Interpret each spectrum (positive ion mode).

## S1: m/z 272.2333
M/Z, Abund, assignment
69.0702, 95, C5H9+
70.0656, 729, C4H8N+
72.0812, 518, C4H10N+
84.0446, 109, C4H6NO+
84.0811, 461, C5H10N+
86.0968, 999, C5H12N+
100.0758, 660, C5H10NO+
120.0809, 117, C8H10N+
129.1026, 448, C6H13N2O+
130.0864, 97, C6H12NO2+
142.1229, 798, C8H16NO+
147.1126, 95, C6H15N2O2+
175.1194, 726, 
272.2340, 990, C14H30N3O2+ precursor
Assignment: C14H30N3O2+; most likely C14H29N3O2 as [M+H]+. No structure assigned. Retention time: 1.2 min.

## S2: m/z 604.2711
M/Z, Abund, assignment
66.0372, 65, 
70.0652, 83, C4H8N+
72.0811, 154, C4H10N+
86.0963, 134, C5H12N+
110.0715, 999, C5H8N3+
110.8992, 79, 
156.0518, 77, 
257.1391, 98, C13H21O5+
285.1353, 177, C15H17N4O2+
382.1496, 106, C18H24NO8+
590.8168, 89, 
Assignment: Ion formula probably C27H38N7O9+. Retention time: 1.5 min.

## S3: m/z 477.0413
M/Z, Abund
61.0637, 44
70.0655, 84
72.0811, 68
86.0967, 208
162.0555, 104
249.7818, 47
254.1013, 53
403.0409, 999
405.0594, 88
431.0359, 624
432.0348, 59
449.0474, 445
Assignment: Neutral losses: CO to 449.0474, CH2O2 to 431.0359, C2H2O3 to 403.0409. Low-mass fragments fit 86.0967 C5H12N+, 72.0811 C4H10N+, 70.0655 C4H8N+. Retention time: 1.6 min.

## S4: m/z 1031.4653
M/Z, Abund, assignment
72.0811, 162, C4H10N+
86.0967, 251, C5H12N+
87.0556, 315, C3H7N2O+
102.0552, 156, C4H8NO2+
115.0505, 267, C4H7N2O2+
141.0661, 235, C6H9N2O2+
158.0928, 411, C6H12N3O2+
169.0612, 337, C7H9N2O3+
186.0878, 999, C7H12N3O3+
201.0869, 136, 
244.0932, 263, 
245.0775, 439, 
315.1300, 160, 
430.1575, 242, 
Assignment: C40H72N12NaO14S2+; most likely C20H36N6O7S as [2M+Na]+. No structure assigned. This ion alone may not settle the call. Retention time: 2.5 min.

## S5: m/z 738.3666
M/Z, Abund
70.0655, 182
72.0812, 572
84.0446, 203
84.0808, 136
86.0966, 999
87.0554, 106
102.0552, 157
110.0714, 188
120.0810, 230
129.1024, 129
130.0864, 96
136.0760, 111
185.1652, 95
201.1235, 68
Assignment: Low-mass fragments fit 136.0760 C8H10NO+, 130.0864 C6H12NO2+, 129.1024 C6H13N2O+, 120.0810 C8H10N+, 110.0714 C5H8N3+, 102.0552 C4H8NO2+, 87.0554 C3H7N2O+, 86.0966 C5H12N+, 84.0808 C5H10N+, 84.0446 C4H6NO+, 72.0812 C4H10N+, 70.0655 C4H8N+. Candidate ion formulas, none certain: C32H56N3O16+ (score 0.08, explains 100%). Retention time: 3.0 min.

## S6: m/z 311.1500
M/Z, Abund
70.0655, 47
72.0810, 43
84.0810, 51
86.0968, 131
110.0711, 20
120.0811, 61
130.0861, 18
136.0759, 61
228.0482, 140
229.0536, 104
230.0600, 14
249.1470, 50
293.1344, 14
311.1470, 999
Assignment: Low-mass fragments fit 136.0759 C8H10NO+, 120.0811 C8H10N+, 110.0711 C5H8N3+, 86.0968 C5H12N+, 84.0810 C5H10N+, 72.0810 C4H10N+, 70.0655 C4H8N+. Retention time: 3.2 min.

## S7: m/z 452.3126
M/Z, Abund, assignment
70.0656, 157, C4H8N+
72.0813, 51, C4H10N+
84.0808, 48, C5H10N+
86.0969, 315, C5H12N+
95.0604, 36, C5H7N2+
95.0854, 50, C7H11+
110.0715, 667, C5H8N3+
112.0874, 44, C5H10N3+
120.0810, 65, C8H10N+
156.0774, 237, C6H10N3O2+
302.0725, 117, 
320.0848, 489, 
406.3074, 130, C23H40N3O3+
452.3128, 999, C24H42N3O5+ precursor
Assignment: Ion formula probably C24H42N3O5+. Retention time: 4.0 min.
Structure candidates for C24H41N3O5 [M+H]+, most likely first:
O=C(O)CCCCCCCCCCCCCCCCC(=O)NC(Cc1cnc[nH]1)C(=O)O (in silico): 0.21
none of these: 0.79

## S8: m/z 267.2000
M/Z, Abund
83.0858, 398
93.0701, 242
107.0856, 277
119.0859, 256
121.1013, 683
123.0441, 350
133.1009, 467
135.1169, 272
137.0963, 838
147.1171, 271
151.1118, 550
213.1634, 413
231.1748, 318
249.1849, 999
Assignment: Not annotated. Retention time: 4.4 min.

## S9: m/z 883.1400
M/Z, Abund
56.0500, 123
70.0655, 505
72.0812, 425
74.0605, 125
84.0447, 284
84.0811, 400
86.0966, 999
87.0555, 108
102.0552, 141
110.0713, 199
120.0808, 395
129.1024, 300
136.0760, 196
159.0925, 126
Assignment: Low-mass fragments fit 159.0925 C10H11N2+, 136.0760 C8H10NO+, 129.1024 C6H13N2O+, 120.0808 C8H10N+, 110.0713 C5H8N3+, 102.0552 C4H8NO2+, 87.0555 C3H7N2O+, 86.0966 C5H12N+, 84.0811 C5H10N+, 84.0447 C4H6NO+, 74.0605 C3H8NO+, 72.0812 C4H10N+, 70.0655 C4H8N+, 56.0500 C3H6N+. Retention time: 5.1 min.

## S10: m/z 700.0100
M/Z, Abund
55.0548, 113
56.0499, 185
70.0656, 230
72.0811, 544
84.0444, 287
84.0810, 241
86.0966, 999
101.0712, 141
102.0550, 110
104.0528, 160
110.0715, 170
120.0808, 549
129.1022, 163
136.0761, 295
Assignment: Low-mass fragments fit 136.0761 C8H10NO+, 129.1022 C6H13N2O+, 120.0808 C8H10N+, 110.0715 C5H8N3+, 102.0550 C4H8NO2+, 101.0712 C4H9N2O+, 86.0966 C5H12N+, 84.0810 C5H10N+, 84.0444 C4H6NO+, 72.0811 C4H10N+, 70.0656 C4H8N+, 56.0499 C3H6N+, 55.0548 C4H7+. Retention time: 5.2 min.

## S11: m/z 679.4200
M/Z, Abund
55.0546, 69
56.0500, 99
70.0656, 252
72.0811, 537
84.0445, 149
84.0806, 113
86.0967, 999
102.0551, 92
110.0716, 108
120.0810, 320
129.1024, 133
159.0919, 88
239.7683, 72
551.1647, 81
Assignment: Low-mass fragments fit 159.0919 C10H11N2+, 129.1024 C6H13N2O+, 120.0810 C8H10N+, 110.0716 C5H8N3+, 102.0551 C4H8NO2+, 86.0967 C5H12N+, 84.0806 C5H10N+, 84.0445 C4H6NO+, 72.0811 C4H10N+, 70.0656 C4H8N+, 56.0500 C3H6N+, 55.0546 C4H7+. Retention time: 5.3 min.

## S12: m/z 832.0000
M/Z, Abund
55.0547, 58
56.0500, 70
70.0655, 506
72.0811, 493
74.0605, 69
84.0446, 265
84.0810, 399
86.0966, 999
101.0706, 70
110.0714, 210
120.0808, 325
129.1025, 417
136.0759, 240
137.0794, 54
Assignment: Low-mass fragments fit 136.0759 C8H10NO+, 129.1025 C6H13N2O+, 120.0808 C8H10N+, 110.0714 C5H8N3+, 101.0706 C4H9N2O+, 86.0966 C5H12N+, 84.0810 C5H10N+, 84.0446 C4H6NO+, 74.0605 C3H8NO+, 72.0811 C4H10N+, 70.0655 C4H8N+, 56.0500 C3H6N+, 55.0547 C4H7+. Retention time: 5.4 min.

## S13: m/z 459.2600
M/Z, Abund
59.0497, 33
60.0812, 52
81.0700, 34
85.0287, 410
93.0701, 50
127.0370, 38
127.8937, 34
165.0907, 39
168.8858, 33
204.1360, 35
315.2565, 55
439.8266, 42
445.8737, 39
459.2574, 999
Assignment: Low-mass fragments fit 93.0701 C7H9+, 85.0287 C4H5O2+, 81.0700 C6H9+, 60.0812 C3H10N+, 59.0497 C3H7O+. Retention time: 5.4 min.

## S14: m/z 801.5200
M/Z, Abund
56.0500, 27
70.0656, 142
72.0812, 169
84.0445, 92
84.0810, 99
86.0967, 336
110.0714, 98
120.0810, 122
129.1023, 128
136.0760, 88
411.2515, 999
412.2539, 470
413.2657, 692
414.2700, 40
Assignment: Low-mass fragments fit 136.0760 C8H10NO+, 129.1023 C6H13N2O+, 120.0810 C8H10N+, 110.0714 C5H8N3+, 86.0967 C5H12N+, 84.0810 C5H10N+, 84.0445 C4H6NO+, 72.0812 C4H10N+, 70.0656 C4H8N+. Retention time: 5.5 min.

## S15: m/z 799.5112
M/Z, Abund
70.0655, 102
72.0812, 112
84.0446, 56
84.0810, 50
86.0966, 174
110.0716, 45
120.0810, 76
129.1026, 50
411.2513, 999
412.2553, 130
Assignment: Low-mass fragments fit 120.0810 C8H10N+, 86.0966 C5H12N+, 84.0446 C4H6NO+, 72.0812 C4H10N+, 70.0655 C4H8N+. Retention time: 5.5 min.

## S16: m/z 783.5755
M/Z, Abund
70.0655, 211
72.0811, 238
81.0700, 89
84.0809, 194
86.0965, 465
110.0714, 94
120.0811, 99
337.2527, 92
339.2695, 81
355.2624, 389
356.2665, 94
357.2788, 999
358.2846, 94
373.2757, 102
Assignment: Low-mass fragments fit 120.0811 C8H10N+, 110.0714 C5H8N3+, 86.0965 C5H12N+, 84.0809 C5H10N+, 81.0700 C6H9+, 72.0811 C4H10N+, 70.0655 C4H8N+. Retention time: 5.8 min.

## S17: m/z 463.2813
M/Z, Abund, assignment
81.0702, 114, C6H9+
104.1074, 83, 
126.0222, 480, 
159.0421, 244, C3H12O5P+
159.1171, 74, C12H15+
185.1325, 83, C14H17+
199.1484, 77, C15H19+
208.0656, 69, 
319.2415, 111, 
337.2520, 369, C17H38O4P+
338.2571, 75, 
419.2926, 999, C22H44O5P+
437.3044, 307, 
463.2782, 300, C23H44O7P+ precursor
Assignment: Ion formula probably C23H44O7P+. This ion alone may not settle the call. Retention time: 6.5 min.

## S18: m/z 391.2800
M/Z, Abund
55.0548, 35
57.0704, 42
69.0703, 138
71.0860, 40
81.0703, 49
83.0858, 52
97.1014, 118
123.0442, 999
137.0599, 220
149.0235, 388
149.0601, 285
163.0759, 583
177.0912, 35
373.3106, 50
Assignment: Low-mass fragments fit 123.0442 C7H7O2+, 97.1014 C7H13+, 83.0858 C6H11+, 69.0703 C5H9+. Retention time: 6.6 min.

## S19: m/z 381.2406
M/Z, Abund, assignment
55.0548, 29, 
57.0340, 126, C3H5O+
57.0704, 101, C4H9+
69.0703, 117, C5H9+
71.0857, 81, C5H11+
74.9463, 22, 
81.0701, 32, 
83.0858, 132, C6H11+
95.0855, 33, 
97.1014, 152, C7H13+
111.1172, 45, C8H15+
113.0000, 822, 
169.0263, 999, C9H6NaO2+
Assignment: Ion formula probably C23H34NaO3+. This ion alone may not settle the call. Retention time: 6.8 min.

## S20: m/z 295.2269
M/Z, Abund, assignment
55.0548, 53, C4H7+
57.0704, 54, C4H9+
69.0703, 63, C5H9+
81.0702, 166, C6H9+
83.0859, 56, C6H11+
93.0703, 49, C7H9+
95.0859, 120, C7H11+
105.0701, 59, C8H9+
107.0857, 90, C8H11+
109.1013, 52, C8H13+
179.1434, 130, C12H19O+
205.0917, 137, 
277.2168, 241, C18H29O2+
295.2268, 999, C18H31O3+ precursor
Assignment: Composition C18H31O3+; not identified further. Retention time: 7.3 min.

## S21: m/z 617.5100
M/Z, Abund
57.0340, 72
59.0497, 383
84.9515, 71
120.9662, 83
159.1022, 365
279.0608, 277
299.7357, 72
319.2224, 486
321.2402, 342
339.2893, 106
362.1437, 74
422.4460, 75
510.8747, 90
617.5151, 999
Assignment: Candidate ion formulas, none certain: C34H69N2O7+ (score 0.75, explains 67%). Under C34H69N2O7+: fragment formulas: 339.2893 C21H39O3+, 321.2402 C15H33N2O5+, 319.2224 C15H31N2O5+, 159.1022 C8H15O3+, 59.0497 C3H7O+, 57.0340 C3H5O+. Retention time: 8.5 min.

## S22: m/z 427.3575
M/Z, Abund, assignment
55.0548, 113, C4H7+
57.0347, 38, 
57.0704, 77, C4H9+
66.0841, 44, 
69.0701, 159, C5H9+
81.0702, 64, C6H9+
83.0857, 685, C6H11+
97.1013, 85, C7H13+
165.0914, 55, C10H13O2+
253.1930, 65, 
264.1411, 63, 
320.6771, 58, 
391.6853, 56, 
427.3568, 999, C29H47O2+ precursor
Assignment: C29H47O2+; most likely C29H46O2 as [M+H]+. No structure assigned. Class: Steroids and steroid derivatives. Retention time: 9.1 min.
Structure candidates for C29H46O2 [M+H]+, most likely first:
7-Oxostigmasterol, CCC(C=CC(C)C1CCC2C3C(=O)C=C4CC(O)CCC4(C)C3CCC12C)C(C)C: 0.23
6-Hydroxystigmasta-4,22-dien-3-one, CCC(C=CC(C)C1CCC2C3CC(O)C4=CC(=O)CCC4(C)C3CCC12C)C(C)C: 0.17
CCC(C=CC(C)C1CCC2C3CC(=O)C4CC5OC5CC4(C)C3CCC12C)C(C)C: 0.13
CCC(C=CC(C)C1CCC2C3CC=C4CC(O)CC(=O)C4(C)C3CCC12C)C(C)C: 0.08
none of these: 0.39

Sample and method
Species: Mus musculus
Mass spectrometer: Q Exactive
Study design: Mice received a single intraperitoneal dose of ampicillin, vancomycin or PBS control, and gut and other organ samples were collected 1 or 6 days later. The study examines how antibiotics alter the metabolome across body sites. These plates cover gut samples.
Extract: methanol-water (1:1)
Material: caecum
Method: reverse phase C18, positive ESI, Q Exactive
Title: ABX 3D Mouse Plates 1-16
Accession: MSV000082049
